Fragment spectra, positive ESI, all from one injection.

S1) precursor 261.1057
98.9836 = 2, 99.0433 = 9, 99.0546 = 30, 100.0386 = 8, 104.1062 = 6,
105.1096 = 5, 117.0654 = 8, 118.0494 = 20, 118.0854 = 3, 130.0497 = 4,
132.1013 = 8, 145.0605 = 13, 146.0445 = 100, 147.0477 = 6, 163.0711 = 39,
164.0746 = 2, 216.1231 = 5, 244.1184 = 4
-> Ion formula probably C10H17N2O6+. Confidence 0.53. Eluted at 0.5 min.
Structure candidates for C10H16N2O6 [M+H]+, most likely first: Oxypinnatanine, NC(CC(O)C(=O)NC1OCC=C1CO)C(=O)O, p=0.29; none of these, p=0.71
Fragment ions: 163.0711 C5H11N2O4+ loss of C5H6O2; 146.0445 C5H8NO4+; 145.0605 C5H9N2O3+; 132.1013 C6H14NO2+; 118.0494 C4H8NO3+; 117.0654 C4H9N2O2+; 104.1062 C5H14NO+; 100.0386 C4H6NO2+; 99.0546 C4H7N2O+; 99.0433 C5H7O2+

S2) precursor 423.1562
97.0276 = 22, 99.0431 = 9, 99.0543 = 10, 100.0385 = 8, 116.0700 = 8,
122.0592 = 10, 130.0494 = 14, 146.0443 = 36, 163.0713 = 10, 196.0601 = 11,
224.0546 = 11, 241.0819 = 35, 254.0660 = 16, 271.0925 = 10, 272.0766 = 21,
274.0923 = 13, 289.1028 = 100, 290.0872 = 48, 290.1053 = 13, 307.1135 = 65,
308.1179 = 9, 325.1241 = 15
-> Ion C16H27N2O11+, likely [M+H]+ of C16H26N2O11; structure open. Confidence 0.80. Eluted at 0.5 min.
Fragment ions: 325.1241 C11H21N2O9+ loss of C5H6O2; 307.1135 C11H19N2O8+; 290.0872 C11H16NO8+; 289.1028 C11H17N2O7+; 274.0923 C11H16NO7+; 272.0766 C11H14NO7+; 271.0925 C11H15N2O6+; 241.0819 C10H13N2O5+; 224.0546 C10H10NO5+; 196.0601 C9H10NO4+; 163.0713 C5H11N2O4+; 146.0443 C5H8NO4+; 130.0494 C5H8NO3+; 122.0592 C7H8NO+; 116.0700 C5H10NO2+; 100.0385 C4H6NO2+; 99.0543 C4H7N2O+; 99.0431 C5H7O2+; 97.0276 C5H5O2+

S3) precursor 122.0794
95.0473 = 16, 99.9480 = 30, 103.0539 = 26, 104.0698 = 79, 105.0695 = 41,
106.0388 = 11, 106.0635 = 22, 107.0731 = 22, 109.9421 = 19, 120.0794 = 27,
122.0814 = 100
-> Losses from the precursor: H2O to 104.0698. Fragments with one fitting formula: 104.0698 C4H10NO2+. Formula: undetermined. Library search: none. Eluted at 1.6 min.

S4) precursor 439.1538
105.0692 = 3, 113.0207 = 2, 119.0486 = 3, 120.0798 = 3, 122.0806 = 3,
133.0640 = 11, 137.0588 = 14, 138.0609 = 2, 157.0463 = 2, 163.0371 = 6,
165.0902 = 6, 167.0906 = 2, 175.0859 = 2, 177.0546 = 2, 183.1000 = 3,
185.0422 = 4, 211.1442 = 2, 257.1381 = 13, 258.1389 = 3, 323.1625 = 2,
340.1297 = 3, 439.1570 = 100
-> Fragments with one fitting formula: 122.0806 C4H12NO3+, 120.0798 C8H10N+, 105.0692 C8H9+. Formula: undetermined. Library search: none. Eluted at 1.8 min.

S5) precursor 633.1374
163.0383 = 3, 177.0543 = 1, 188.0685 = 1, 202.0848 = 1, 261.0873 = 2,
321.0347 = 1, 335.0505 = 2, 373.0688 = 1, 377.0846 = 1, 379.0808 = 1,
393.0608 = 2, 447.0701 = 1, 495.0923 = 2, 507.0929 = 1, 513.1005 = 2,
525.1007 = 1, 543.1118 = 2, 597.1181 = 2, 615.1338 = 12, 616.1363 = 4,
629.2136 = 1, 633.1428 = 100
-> Ion formula C27H30NaO16+; adduct and structure open. Confidence 0.99. Eluted at 1.8 min.
Fragment ions: 633.1428 C27H30NaO16+ precursor; 447.0701 C24H15O9+; 379.0808 C21H15O7+; 373.0688 C20H14NaO6+; 335.0505 C17H12NaO6+; 321.0347 C16H10NaO6+; 261.0873 C16H14NaO2+; 177.0543 C10H9O3+; 163.0383 C9H7O3+

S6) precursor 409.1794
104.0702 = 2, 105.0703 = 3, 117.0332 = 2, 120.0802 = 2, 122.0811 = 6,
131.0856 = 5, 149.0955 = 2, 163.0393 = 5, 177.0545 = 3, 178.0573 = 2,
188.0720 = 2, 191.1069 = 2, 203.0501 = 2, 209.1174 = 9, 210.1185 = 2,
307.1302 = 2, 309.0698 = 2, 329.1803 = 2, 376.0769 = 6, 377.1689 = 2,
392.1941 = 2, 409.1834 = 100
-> Fragments with one fitting formula: 149.0955 C10H13O+, 131.0856 C10H11+, 122.0811 C4H12NO3+, 120.0802 C8H10N+, 105.0703 C8H9+, 104.0702 C4H10NO2+. Formula: undetermined. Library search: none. Eluted at 1.8 min.

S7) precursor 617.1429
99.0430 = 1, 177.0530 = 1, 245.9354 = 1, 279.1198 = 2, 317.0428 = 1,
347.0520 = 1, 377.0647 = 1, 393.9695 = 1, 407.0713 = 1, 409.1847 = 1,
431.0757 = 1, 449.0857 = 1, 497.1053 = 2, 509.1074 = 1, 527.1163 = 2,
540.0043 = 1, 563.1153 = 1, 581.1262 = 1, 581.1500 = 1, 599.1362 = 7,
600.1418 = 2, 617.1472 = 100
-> [M+Na]+ of C27H30O15, probably Vicenin 2, O=c1cc(-c2ccc(O)cc2)oc2c(C3OC(CO)C(O)C(O)C3O)c(O)c(C3OC(CO)C(O)C(O)C3O)c(O)c12. Confidence 0.81. Eluted at 1.9 min.
Structure candidates for C27H30O15 [M+Na]+, most likely first: Vicenin 2, O=c1cc(-c2ccc(O)cc2)oc2c(C3OC(CO)C(O)C(O)C3O)c(O)c(C3OC(CO)C(O)C(O)C3O)c(O)c12, p=0.81; O=c1c(-c2ccc(O)cc2)coc2c(C3OC(CO)C(O)C(O)C3O)c(O)c(C3OC(CO)C(O)C(O)C3O)c(O)c12, p=0.09; none of these, p=0.10
Fragment ions: 617.1472 C27H30NaO15+ precursor; 599.1362 C27H28NaO14+ loss of H2O; 581.1500 C26H29O15+ loss of CHNa; 509.1074 C26H21O11+; 449.0857 C24H17O9+; 431.0757 C24H15O8+; 407.0713 C20H16NaO8+; 347.0520 C18H12NaO6+; 279.1198 C13H20NaO5+; 99.0430 C5H7O2+

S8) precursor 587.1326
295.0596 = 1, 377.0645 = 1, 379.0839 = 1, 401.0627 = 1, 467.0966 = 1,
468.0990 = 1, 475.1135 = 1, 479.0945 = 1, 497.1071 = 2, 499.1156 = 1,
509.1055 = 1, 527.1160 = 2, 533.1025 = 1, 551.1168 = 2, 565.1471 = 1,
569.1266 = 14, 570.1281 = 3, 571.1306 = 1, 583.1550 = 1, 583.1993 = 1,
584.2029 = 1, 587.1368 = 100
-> [M+Na]+ of C26H28O14; best candidate, uncertain: Schaftoside, O=c1cc(-c2ccc(O)cc2)oc2c(C3OCC(O)C(O)C3O)c(O)c(C3OC(CO)C(O)C(O)C3O)c(O)c12. Confidence 0.57. Eluted at 2.2 min.
Structure candidates for C26H28O14 [M+Na]+, most likely first: Schaftoside, O=c1cc(-c2ccc(O)cc2)oc2c(C3OCC(O)C(O)C3O)c(O)c(C3OC(CO)C(O)C(O)C3O)c(O)c12, p=0.57; Isoschaftoside, O=c1cc(-c2ccc(O)cc2)oc2c(C3OC(CO)C(O)C(O)C3O)c(O)c(C3OCC(O)C(O)C3O)c(O)c12, p=0.11; COc1ccc(-c2cc(=O)c3c(O)c(C4OCC(O)C(O)C4O)c(O)c(C4OCC(O)C(O)C4O)c3o2)cc1O, p=0.03; none of these, p=0.29
Fragment ions: 587.1368 C26H28NaO14+ precursor; 569.1266 C26H26NaO13+ loss of H2O; 497.1071 C25H21O11+ loss of CH7NaO3; 467.0966 C24H19O10+; 401.0627 C23H13O7+; 379.0839 C12H20NaO12+; 295.0596 C17H11O5+

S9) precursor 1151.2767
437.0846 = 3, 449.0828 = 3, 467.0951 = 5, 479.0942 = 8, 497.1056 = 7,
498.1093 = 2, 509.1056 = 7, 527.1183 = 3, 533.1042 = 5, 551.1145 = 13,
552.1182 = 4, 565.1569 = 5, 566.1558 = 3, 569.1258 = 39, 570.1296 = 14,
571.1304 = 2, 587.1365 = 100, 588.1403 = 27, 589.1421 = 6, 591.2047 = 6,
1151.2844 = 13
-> Ion formula C52H56NaO28+; adduct and structure open. Some main peaks are unassigned, so the spectrum may be mixed. Eluted at 2.2 min.

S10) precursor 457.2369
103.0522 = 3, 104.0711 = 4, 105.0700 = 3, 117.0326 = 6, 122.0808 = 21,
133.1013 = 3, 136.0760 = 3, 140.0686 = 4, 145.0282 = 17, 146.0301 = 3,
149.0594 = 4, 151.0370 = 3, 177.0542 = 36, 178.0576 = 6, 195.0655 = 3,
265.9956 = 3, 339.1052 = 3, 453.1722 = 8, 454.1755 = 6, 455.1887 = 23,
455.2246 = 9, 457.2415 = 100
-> Fragments with one fitting formula: 136.0760 C8H10NO+, 133.1013 C10H13+, 122.0808 C4H12NO3+, 105.0700 C8H9+, 104.0711 C4H10NO2+. Formula: undetermined. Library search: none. Eluted at 2.3 min.

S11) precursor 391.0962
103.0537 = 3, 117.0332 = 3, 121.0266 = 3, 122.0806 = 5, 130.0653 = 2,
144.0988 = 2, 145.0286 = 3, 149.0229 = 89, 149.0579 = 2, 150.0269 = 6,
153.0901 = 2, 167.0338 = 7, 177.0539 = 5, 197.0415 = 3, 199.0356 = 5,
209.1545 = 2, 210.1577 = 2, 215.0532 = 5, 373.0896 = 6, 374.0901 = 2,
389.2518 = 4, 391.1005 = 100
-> Ion formula probably C17H20NaO9+. Confidence 0.56. Eluted at 2.3 min.
Fragment ions: 391.1005 C17H20NaO9+ precursor; 373.0896 C17H18NaO8+ loss of H2O; 199.0356 C10H8NaO3+; 177.0539 C10H9O3+; 167.0338 C8H7O4+; 149.0229 C8H5O3+

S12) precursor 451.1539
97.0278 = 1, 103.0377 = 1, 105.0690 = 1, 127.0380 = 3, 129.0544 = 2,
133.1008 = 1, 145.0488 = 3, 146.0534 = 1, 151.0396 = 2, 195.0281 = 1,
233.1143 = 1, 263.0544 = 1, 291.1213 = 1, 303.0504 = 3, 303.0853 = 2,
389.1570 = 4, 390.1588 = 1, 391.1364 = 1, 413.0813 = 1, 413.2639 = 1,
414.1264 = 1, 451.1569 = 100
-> Ion formula probably C20H28NaO10+. Confidence 0.80. Eluted at 2.8 min.
Fragment ions: 451.1569 C20H28NaO10+ precursor; 391.1364 C18H24NaO8+ loss of C2H4O2; 389.1570 C19H26NaO7+ loss of CH2O3; 291.1213 C16H19O5+; 263.0544 C13H11O6+; 233.1143 C12H18NaO3+; 195.0281 C9H7O5+; 151.0396 C8H7O3+; 145.0488 C6H9O4+; 133.1008 C10H13+; 129.0544 C6H9O3+; 127.0380 C6H7O3+; 105.0690 C8H9+; 97.0278 C5H5O2+

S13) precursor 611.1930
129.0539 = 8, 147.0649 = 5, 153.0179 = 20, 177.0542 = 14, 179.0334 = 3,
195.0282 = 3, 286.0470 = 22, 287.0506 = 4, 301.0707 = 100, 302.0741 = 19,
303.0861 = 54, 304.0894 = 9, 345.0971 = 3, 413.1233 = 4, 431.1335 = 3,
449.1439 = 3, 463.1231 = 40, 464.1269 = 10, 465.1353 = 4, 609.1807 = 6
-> Likely Hesperidin, COc1ccc(C2CC(=O)c3c(O)cc(OC4OC(COC5OC(C)C(O)C(O)C5O)C(O)C(O)C4O)cc3O2)cc1O or a close isomer (C28H34O15, [M+H]+). Likely class: Flavonoids. Confidence 0.82. Eluted at 2.8 min.
Structure candidates for C28H34O15 [M+H]+, most likely first: Hesperidin, COc1ccc(C2CC(=O)c3c(O)cc(OC4OC(COC5OC(C)C(O)C(O)C5O)C(O)C(O)C4O)cc3O2)cc1O, p=0.35; Neohesperidin, COc1ccc(C2CC(=O)c3c(O)cc(OC4OC(CO)C(O)C(O)C4OC4OC(C)C(O)C(O)C4O)cc3O2)cc1O, p=0.04; Clematin, COc1cc(C2CC(=O)c3c(O)cc(OC4OC(COC5OC(C)C(O)C(O)C5O)C(O)C(O)C4O)cc3O2)ccc1O, p=0.04; COc1ccc(C=CC(=O)c2c(O)cc(OC3OC(CO)C(O)C(O)C3OC3OC(C)C(O)C(O)C3O)cc2O)cc1O, p=0.04; none of these, p=0.53
Fragment ions: 463.1231 C22H23O11+; 303.0861 C16H15O6+; 301.0707 C16H13O6+; 286.0470 C15H10O6+•; 177.0542 C10H9O3+; 153.0179 C7H5O4+; 147.0649 C6H11O4+; 129.0539 C6H9O3+

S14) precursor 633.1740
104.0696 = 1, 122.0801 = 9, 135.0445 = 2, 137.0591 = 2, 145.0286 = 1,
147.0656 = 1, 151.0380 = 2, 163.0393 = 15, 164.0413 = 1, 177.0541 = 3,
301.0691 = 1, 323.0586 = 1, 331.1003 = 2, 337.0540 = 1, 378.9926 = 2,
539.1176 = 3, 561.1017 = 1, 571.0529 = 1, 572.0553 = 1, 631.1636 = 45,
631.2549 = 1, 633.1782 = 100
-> Ion formula probably C28H34NaO15+. Eluted at 2.9 min.

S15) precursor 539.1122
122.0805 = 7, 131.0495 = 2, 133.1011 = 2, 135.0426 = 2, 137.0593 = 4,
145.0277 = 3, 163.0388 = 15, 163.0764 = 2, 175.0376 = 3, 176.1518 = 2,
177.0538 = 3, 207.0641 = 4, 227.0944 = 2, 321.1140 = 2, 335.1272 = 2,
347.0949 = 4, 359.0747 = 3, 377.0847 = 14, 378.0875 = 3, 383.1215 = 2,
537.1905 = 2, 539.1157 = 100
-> [M+Na]+ of C25H24O12; a weak lead is Isochlorogenic acid A, O=C(C=Cc1ccc(O)c(O)c1)OC1CC(O)(C(=O)O)CC(OC(=O)C=Cc2ccc(O)c(O)c2)C1O or something close to it. Confidence 0.58. Eluted at 3.0 min.
Structure candidates for C25H24O12 [M+Na]+, most likely first: 3,4-di-O-caffeoylquinic acid, O=C(C=Cc1ccc(O)c(O)c1)OC1CC(O)(C(=O)O)CC(O)C1OC(=O)C=Cc1ccc(O)c(O)c1, p=0.11; Isochlorogenic acid A, O=C(C=Cc1ccc(O)c(O)c1)OC1CC(O)(C(=O)O)CC(OC(=O)C=Cc2ccc(O)c(O)c2)C1O, p=0.09; Cynarin, O=C(C=Cc1ccc(O)c(O)c1)OC1CC(OC(=O)C=Cc2ccc(O)c(O)c2)(C(=O)O)CC(O)C1O, p=0.07; O=C(C=Cc1ccc(O)c(O)c1)OC1CC(O)(C(=O)O)CC(O)C1OC(=O)C=Cc1cc(O)cc(O)c1, p=0.07; O=COC1(O)CC(OC(=O)C=Cc2ccc(O)c(O)c2)C(O)C(OC(=O)C=Cc2ccc(O)c(O)c2)C1, p=0.04; none of these, p=0.62
Fragment ions: 539.1157 C25H24NaO12+ precursor; 359.0747 C18H15O8+; 335.1272 C21H19O4+; 207.0641 C11H11O4+; 177.0538 C10H9O3+; 175.0376 C10H7O3+; 163.0388 C9H7O3+; 145.0277 C9H5O2+; 137.0593 C8H9O2+; 133.1011 C10H13+; 131.0495 C9H7O+

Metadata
Source: Doronicum excebrum
Instrument: maXis
Preparation in this study: Freeze-dried plant material extracted with methanol three times; analysed on a maXis qTOF mass spectrometer.
Sample: method: maXis qTOF; material: aerial parts; extract: methanol
Data set: Doronicum excebrum aerial and root extracts
Repository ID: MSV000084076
